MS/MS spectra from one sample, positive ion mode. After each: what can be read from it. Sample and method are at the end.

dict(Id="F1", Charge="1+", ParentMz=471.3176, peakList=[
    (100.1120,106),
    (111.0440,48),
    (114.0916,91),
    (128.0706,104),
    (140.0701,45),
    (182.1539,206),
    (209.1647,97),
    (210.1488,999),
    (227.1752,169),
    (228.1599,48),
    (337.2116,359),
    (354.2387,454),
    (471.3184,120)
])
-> Candidate ion formulas, none certain: C23H43N4O6+, score 0.30. Fragments with one fitting formula: 128.0706 C6H10NO2+, 114.0916 C6H12NO+, 100.1120 C6H14N+. Observed at 5.0 min.

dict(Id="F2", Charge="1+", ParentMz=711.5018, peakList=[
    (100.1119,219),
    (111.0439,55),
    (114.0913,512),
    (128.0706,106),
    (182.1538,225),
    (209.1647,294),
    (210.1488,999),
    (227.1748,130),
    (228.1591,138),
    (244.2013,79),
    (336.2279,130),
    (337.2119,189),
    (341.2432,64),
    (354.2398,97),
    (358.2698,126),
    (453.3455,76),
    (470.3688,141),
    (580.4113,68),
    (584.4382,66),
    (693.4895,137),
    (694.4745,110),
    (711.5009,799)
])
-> Likely formula C36H66N6O8 ([M+H]+, ion C36H67N6O8+). Observed at 5.2 min.
Annotated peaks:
  100.1119 C6H14N+
  111.0439 C6H7O2+
  114.0913 C6H12NO+
  128.0706 C6H10NO2+
  182.1538 C11H20NO+
  209.1647 C12H21N2O+
  210.1488 C12H20NO2+
  227.1748 C12H23N2O2+
  228.1591 C12H22NO3+
  244.2013 C12H26N3O2+
  336.2279 C18H30N3O3+
  337.2119 C18H29N2O4+
  341.2432 C18H33N2O4+
  358.2698 C18H36N3O4+
  470.3688 C24H48N5O4+
  580.4113 C35H54N3O4+
  584.4382 C30H58N5O6+
  693.4895 C36H65N6O7+
  694.4745 C36H64N5O8+
  711.5009 C36H67N6O8+ (precursor)

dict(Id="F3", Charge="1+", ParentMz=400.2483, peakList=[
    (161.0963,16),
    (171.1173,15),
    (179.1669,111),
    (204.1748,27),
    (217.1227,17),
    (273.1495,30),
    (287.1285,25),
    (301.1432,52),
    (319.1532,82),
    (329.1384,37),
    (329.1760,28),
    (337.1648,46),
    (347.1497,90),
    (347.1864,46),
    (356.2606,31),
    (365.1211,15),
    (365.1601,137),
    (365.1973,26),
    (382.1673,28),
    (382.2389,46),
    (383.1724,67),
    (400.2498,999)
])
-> Fragments with one fitting formula: 171.1173 C13H15+. Observed at 5.2 min.

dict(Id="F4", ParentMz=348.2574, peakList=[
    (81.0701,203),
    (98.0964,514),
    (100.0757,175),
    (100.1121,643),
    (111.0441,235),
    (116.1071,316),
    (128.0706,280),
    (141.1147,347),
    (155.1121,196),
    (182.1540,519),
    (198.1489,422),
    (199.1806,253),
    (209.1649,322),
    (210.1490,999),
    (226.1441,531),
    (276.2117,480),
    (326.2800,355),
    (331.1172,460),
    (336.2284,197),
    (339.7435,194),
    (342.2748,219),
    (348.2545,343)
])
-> Fragments with one fitting formula: 128.0706 C6H10NO2+, 116.1071 C6H14NO+, 111.0441 C6H7O2+, 100.1121 C6H14N+, 100.0757 C5H10NO+, 98.0964 C6H12N+, 81.0701 C6H9+. Observed at 5.3 min.

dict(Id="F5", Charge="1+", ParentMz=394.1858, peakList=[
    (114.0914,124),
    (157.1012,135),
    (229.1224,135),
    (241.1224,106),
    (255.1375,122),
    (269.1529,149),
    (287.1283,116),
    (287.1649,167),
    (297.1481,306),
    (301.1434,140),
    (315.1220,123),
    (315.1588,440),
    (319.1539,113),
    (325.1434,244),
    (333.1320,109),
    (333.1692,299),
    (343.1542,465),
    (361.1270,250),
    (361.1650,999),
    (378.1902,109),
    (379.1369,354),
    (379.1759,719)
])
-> Tentative composition C20H28NO7+. Observed at 5.5 min.

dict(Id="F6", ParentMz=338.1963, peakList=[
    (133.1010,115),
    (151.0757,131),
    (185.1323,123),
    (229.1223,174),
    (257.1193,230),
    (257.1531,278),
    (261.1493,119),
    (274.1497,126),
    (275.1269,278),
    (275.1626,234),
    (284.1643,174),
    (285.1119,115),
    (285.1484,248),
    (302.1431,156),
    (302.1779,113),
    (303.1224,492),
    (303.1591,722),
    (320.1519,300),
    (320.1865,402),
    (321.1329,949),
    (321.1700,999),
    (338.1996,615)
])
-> Losses from the precursor: NH3 to 321.1700, H2O to 320.1865, H2O + NH3 to 303.1591, 3 H2O to 284.1643. Fragments with one fitting formula: 151.0757 C9H11O2+, 133.1010 C10H13+. Observed at 5.5 min.

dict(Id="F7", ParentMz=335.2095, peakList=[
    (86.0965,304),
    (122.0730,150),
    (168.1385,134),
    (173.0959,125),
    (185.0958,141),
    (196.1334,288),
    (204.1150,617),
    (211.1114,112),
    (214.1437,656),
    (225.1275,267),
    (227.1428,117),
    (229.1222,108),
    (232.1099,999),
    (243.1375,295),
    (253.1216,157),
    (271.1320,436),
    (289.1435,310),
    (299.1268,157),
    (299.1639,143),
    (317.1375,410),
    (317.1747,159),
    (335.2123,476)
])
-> Likely calcium adduct ion: CaC13H33N3O4+. Observed at 5.6 min.

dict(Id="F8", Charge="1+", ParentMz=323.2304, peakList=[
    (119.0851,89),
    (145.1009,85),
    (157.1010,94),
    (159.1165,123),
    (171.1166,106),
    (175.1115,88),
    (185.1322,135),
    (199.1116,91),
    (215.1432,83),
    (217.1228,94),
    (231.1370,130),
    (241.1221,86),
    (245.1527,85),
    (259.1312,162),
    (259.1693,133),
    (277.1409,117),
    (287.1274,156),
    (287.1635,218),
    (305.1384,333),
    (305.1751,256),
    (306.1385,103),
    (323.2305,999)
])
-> Ion formula C16H32N2NaO3+; adduct and structure open. Another ion of the same compound would help confirm this. Observed at 5.6 min.

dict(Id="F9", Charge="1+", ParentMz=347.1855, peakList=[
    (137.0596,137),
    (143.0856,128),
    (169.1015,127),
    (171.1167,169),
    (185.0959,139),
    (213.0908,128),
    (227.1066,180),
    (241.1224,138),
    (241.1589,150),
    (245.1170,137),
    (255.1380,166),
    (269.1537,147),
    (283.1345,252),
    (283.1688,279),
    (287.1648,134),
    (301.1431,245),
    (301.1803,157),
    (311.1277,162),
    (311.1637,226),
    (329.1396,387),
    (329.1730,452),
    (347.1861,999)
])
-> Ion formula C20H27O5+; adduct and structure open. Observed at 5.6 min.
Annotated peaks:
  137.0596 C8H9O2+
  143.0856 C11H11+
  169.1015 C13H13+
  171.1167 C13H15+
  185.0959 C13H13O+
  213.0908 C14H13O2+
  227.1066 C15H15O2+
  241.1224 C16H17O2+
  241.1589 C17H21O+
  245.1170 C15H17O3+
  255.1380 C17H19O2+
  269.1537 C18H21O2+
  283.1688 C19H23O2+
  287.1648 C18H23O3+
  301.1431 C18H21O4+
  301.1803 C19H25O3+
  311.1637 C20H23O3+
  347.1861 C20H27O5+ (precursor)

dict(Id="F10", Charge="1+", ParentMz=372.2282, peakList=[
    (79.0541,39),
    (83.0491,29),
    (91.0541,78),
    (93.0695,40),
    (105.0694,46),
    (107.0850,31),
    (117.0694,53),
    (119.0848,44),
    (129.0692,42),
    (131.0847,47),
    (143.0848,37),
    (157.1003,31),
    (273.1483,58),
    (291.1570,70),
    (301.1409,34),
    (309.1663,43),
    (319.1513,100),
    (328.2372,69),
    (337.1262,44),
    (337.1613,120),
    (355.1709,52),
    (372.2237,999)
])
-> Losses from the precursor: CO2 to 328.2372. Fragments with one fitting formula: 117.0694 C9H9+, 107.0850 C8H11+, 105.0694 C8H9+, 93.0695 C7H9+, 91.0541 C7H7+, 83.0491 C5H7O+, 79.0541 C6H7+. Observed at 5.7 min.

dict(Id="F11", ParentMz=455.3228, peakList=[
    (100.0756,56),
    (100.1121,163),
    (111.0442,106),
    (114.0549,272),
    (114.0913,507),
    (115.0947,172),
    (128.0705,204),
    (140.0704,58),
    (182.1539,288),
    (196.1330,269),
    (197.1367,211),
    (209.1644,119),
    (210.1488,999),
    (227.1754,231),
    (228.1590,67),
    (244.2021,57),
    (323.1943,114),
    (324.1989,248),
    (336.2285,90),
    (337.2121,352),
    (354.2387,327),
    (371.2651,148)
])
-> Likely formula C23H42N4O5 ([M+H]+, ion C23H43N4O5+). Observed at 5.7 min.
Annotated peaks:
  100.0756 C5H10NO+
  100.1121 C6H14N+
  111.0442 C6H7O2+
  114.0549 C5H8NO2+
  114.0913 C6H12NO+
  128.0705 C6H10NO2+
  140.0704 C7H10NO2+
  182.1539 C11H20NO+
  196.1330 C11H18NO2+
  209.1644 C12H21N2O+
  210.1488 C12H20NO2+
  227.1754 C12H23N2O2+
  228.1590 C12H22NO3+
  244.2021 C12H26N3O2+
  336.2285 C18H30N3O3+
  337.2121 C18H29N2O4+
  354.2387 C18H32N3O4+
  371.2651 C18H35N4O4+

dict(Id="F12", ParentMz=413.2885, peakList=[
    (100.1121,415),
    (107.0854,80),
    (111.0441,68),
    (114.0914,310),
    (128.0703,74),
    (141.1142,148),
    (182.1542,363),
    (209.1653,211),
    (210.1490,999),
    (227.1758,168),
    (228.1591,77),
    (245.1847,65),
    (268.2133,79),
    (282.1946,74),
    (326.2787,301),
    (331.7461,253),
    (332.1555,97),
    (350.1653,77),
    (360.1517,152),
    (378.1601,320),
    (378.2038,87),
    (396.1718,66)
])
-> Fragments with one fitting formula: 128.0703 C6H10NO2+, 114.0914 C6H12NO+, 111.0441 C6H7O2+, 107.0854 C8H11+, 100.1121 C6H14N+. Observed at 5.8 min.

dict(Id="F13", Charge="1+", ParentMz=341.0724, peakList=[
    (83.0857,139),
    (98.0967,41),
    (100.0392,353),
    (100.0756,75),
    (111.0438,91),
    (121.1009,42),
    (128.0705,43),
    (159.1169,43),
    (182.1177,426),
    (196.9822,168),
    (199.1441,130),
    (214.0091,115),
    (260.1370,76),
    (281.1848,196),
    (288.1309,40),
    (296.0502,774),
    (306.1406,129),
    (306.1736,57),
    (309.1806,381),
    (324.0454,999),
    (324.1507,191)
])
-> Candidate ion formulas, none certain: C15H18ClN2O3S+, score 0.25. Losses from the precursor: NH3 to 324.0454, CH3NO to 296.0502. Fragments with one fitting formula: 111.0438 C6H7O2+, 100.0756 C5H10NO+, 100.0392 C4H6NO2+, 83.0857 C6H11+. Observed at 5.8 min.

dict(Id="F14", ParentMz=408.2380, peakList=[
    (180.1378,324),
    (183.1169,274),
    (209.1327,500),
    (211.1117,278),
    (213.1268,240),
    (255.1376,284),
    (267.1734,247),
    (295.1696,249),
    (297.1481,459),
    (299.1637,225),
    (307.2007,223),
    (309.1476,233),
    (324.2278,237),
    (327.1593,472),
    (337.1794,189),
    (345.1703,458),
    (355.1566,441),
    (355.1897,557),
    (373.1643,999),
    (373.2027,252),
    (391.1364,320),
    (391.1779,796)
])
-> Tentative composition C22H34NO6+. Observed at 5.9 min.
Annotated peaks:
  180.1378 C11H18NO+
  183.1169 C14H15+
  209.1327 C16H17+
  211.1117 C15H15O+
  213.1268 C15H17O+
  267.1734 C19H23O+
  295.1696 C20H23O2+
  297.1481 C19H21O3+
  299.1637 C19H23O3+
  309.1476 C20H21O3+
  327.1593 C20H23O4+
  337.1794 C22H25O3+
  345.1703 C20H25O5+
  355.1897 C22H27O4+

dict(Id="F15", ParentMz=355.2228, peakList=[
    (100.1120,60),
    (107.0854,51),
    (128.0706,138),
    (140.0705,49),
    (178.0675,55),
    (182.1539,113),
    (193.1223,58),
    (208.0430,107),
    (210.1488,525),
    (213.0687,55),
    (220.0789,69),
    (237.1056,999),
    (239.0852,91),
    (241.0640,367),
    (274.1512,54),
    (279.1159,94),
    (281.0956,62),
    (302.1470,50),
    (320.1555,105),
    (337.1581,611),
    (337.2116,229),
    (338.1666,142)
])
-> Tentative composition C18H31N2O5+. Much of the strong signal is not assigned to this ion. Observed at 6.0 min.

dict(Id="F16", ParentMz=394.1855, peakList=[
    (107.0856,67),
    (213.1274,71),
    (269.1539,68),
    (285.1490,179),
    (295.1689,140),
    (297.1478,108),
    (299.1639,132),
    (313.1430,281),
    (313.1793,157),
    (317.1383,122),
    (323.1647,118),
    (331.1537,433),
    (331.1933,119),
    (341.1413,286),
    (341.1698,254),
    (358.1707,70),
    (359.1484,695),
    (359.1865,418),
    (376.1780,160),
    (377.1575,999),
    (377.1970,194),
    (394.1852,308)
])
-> Tentative composition C20H28NO7+. Another ion of the same compound would help confirm this. Observed at 6.0 min.

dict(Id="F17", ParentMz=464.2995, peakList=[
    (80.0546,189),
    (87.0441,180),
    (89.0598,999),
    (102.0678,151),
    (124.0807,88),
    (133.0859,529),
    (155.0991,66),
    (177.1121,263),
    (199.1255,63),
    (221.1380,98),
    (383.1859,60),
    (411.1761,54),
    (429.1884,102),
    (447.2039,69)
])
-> Fragments with one fitting formula: 133.0859 C6H13O3+, 89.0598 C4H9O2+, 87.0441 C4H7O2+. Observed at 6.1 min.

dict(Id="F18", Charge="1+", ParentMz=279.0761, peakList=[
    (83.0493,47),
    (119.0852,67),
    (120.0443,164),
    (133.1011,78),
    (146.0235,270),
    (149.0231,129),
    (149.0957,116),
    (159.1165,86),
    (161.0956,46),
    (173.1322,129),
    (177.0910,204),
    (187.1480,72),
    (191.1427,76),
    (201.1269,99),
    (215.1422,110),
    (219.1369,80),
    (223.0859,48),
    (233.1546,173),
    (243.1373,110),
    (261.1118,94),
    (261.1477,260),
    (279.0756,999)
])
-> Fragments with one fitting formula: 159.1165 C12H15+, 149.0957 C10H13O+, 133.1011 C10H13+, 119.0852 C9H11+, 83.0493 C5H7O+. Observed at 6.1 min.

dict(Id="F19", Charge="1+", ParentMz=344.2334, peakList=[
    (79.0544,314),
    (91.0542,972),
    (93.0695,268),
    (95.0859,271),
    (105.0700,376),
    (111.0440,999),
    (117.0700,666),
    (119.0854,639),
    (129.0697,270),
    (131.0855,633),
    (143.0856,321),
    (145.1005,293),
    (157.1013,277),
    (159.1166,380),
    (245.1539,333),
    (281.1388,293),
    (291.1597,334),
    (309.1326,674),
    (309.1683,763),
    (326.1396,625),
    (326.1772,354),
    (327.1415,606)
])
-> Fragments with one fitting formula: 159.1166 C12H15+, 157.1013 C12H13+, 143.0856 C11H11+, 131.0855 C10H11+, 129.0697 C10H9+, 119.0854 C9H11+, 117.0700 C9H9+, 111.0440 C6H7O2+, 105.0700 C8H9+, 95.0859 C7H11+, 93.0695 C7H9+, 91.0542 C7H7+, 79.0544 C6H7+. Observed at 6.3 min.

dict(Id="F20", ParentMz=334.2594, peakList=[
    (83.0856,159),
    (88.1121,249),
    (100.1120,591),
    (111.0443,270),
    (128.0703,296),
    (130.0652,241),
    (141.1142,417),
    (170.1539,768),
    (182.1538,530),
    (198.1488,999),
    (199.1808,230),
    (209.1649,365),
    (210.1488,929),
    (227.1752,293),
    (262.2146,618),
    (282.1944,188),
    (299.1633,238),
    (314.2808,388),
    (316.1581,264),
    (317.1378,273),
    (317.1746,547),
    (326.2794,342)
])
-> Candidate ion formulas, none certain: C17H36NO5+, score 0.17. Fragments with one fitting formula: 170.1539 C10H20NO+, 130.0652 C9H8N+, 128.0703 C6H10NO2+, 111.0443 C6H7O2+, 100.1120 C6H14N+, 88.1121 C5H14N+, 83.0856 C6H11+. Observed at 6.3 min.

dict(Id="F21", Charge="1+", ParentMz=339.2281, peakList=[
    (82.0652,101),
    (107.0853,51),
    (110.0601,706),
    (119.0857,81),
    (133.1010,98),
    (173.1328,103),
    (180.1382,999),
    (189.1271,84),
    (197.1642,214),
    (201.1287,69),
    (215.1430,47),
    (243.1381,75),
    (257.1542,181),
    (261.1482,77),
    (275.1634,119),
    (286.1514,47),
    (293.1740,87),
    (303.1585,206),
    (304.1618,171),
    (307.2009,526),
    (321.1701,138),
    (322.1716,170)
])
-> Likely formula C18H30N2O4 ([M+H]+, ion C18H31N2O4+). Observed at 6.3 min.
Annotated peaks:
  82.0652 C5H8N+
  107.0853 C8H11+
  110.0601 C6H8NO+
  119.0857 C9H11+
  133.1010 C10H13+
  173.1328 C13H17+
  180.1382 C11H18NO+
  189.1271 C13H17O+
  197.1642 C11H21N2O+
  215.1430 C15H19O+
  243.1381 C16H19O2+
  257.1542 C17H21O2+
  261.1482 C16H21O3+
  275.1634 C17H23O3+
  293.1740 C17H25O4+
  307.2009 C17H27N2O3+

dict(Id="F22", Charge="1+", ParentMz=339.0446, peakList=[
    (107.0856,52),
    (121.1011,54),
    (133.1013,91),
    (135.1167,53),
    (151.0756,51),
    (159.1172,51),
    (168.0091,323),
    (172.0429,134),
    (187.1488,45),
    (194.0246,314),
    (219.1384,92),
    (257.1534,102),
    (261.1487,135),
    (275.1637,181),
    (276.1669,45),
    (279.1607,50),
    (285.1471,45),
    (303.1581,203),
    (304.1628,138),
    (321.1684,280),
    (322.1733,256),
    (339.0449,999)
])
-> Fragments with one fitting formula: 135.1167 C10H15+, 133.1013 C10H13+, 121.1011 C9H13+, 107.0856 C8H11+. Observed at 6.6 min.

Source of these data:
Source given for the study: environmental samples
Mass spectrometer: Q Exactive
Run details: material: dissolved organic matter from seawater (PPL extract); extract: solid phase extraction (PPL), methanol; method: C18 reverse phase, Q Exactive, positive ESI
Project: Lab ETNP 2017 and 2018
